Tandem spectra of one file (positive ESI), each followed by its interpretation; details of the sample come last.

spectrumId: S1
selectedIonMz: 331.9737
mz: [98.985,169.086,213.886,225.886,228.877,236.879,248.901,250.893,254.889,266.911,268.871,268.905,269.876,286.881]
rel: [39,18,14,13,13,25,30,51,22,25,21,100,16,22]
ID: Reads as inorganic or metal-containing ion. (p = 0.80) The spectrum may be mixed. It comes off at 230 s. Collision energy 30.

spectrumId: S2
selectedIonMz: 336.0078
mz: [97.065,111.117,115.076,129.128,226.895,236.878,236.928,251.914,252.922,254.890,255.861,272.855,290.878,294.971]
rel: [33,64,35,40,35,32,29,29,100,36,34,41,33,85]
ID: Reads as metal adduct ion. (p = 0.54) The spectrum may be mixed. It comes off at 234 s. Collision energy 30.

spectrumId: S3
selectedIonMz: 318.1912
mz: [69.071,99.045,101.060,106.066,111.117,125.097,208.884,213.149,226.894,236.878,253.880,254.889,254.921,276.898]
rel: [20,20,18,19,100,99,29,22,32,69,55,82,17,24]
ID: Best ion formula, uncertain: C15H28NO6+. This spectrum alone may not be enough to confirm it. Some main peaks are unassigned, so the spectrum may be mixed. The spectrum may be mixed. It comes off at 236 s. Collision energy 30.

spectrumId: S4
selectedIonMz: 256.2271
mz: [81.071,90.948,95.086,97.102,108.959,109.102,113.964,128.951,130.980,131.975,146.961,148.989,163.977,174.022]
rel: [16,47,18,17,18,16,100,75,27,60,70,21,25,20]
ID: Best ion formula, uncertain: C15H30NO2+. This spectrum alone may not be enough to confirm it. Some main peaks are unassigned, so the spectrum may be mixed. The spectrum may be mixed. It comes off at 238 s. Collision energy 30.

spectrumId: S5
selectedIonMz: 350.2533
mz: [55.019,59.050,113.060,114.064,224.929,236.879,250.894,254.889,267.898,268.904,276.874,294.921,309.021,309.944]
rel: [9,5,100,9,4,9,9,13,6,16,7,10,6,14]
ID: Tentative formulas, best first: C17H36NO6+ (20% of fragment height). The spectrum may be mixed. It comes off at 242 s. Collision energy 30.

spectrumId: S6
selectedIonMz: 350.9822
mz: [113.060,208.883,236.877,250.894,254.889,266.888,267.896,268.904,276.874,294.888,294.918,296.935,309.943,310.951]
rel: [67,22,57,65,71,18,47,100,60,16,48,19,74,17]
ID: Reads as inorganic or metal-containing ion. (p = 0.80). It comes off at 249 s. Collision energy 30.

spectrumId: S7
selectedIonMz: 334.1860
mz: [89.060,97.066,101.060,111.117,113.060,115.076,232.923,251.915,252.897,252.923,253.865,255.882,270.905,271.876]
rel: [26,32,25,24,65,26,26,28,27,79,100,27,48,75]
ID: Best ion formula, uncertain: C15H28NO7+. This spectrum alone may not be enough to confirm it. Some main peaks are unassigned, so the spectrum may be mixed. The spectrum may be mixed. It comes off at 249 s. Collision energy 30.

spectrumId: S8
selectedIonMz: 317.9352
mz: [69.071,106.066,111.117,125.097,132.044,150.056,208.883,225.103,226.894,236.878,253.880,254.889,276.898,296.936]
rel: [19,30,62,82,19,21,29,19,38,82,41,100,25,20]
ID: Unknown. The spectrum may be mixed. It comes off at 250 s. Collision energy 30.

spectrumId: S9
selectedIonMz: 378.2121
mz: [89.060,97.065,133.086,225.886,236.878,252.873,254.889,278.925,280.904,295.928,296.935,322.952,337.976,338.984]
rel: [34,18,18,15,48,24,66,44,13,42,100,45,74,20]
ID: Not annotated. It comes off at 251 s. Collision energy 30.

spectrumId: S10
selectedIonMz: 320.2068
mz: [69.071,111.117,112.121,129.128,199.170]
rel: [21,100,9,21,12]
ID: Ion C15H30NO6+, likely [M+NH4]+ of C15H26O6; structure open. (p = 0.78) The spectrum may be mixed. It comes off at 252 s. Collision energy 30.
Annotated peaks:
  m/z 199.170 C12H23O2+ (C3H7NO4 lost)
  m/z 129.128 C8H17O+ (C7H13NO5 lost)
  m/z 111.117 C8H15+
  m/z 69.071 C5H9+

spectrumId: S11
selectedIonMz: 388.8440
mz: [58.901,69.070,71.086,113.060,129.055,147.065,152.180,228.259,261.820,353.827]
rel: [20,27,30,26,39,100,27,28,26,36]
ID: No annotation. It comes off at 257 s. Collision energy 30.

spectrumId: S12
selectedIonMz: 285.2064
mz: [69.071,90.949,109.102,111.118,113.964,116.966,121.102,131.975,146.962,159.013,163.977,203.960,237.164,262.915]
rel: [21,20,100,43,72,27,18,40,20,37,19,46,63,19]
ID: No annotation. It comes off at 259 s. Collision energy 30.

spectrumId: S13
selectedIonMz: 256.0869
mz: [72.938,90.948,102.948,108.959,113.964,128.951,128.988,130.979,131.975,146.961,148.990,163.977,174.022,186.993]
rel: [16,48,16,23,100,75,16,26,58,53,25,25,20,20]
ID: Reads as iron adduct ion (FeC10H20N2O2+). (p = 0.95). It comes off at 261 s. Collision energy 30.

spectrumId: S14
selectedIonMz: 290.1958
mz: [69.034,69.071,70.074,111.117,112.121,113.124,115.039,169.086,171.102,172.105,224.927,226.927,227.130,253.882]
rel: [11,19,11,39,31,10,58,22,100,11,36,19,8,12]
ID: Tentative formulas, best first: C14H28NO5+ (35% of fragment height). The spectrum may be mixed. It comes off at 261 s. Collision energy 30.

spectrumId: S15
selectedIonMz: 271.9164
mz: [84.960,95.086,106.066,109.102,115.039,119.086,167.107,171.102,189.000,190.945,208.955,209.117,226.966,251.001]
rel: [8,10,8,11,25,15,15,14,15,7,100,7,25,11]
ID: No annotation. It comes off at 263 s. Collision energy 30.

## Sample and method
Source given for the study: Reticulitermes speratus
Mass spectrometer: Q Exactive
Sample: tissue: Queen food; isolate: QF_MT552; organism: Reticulitermes speratus
Accession: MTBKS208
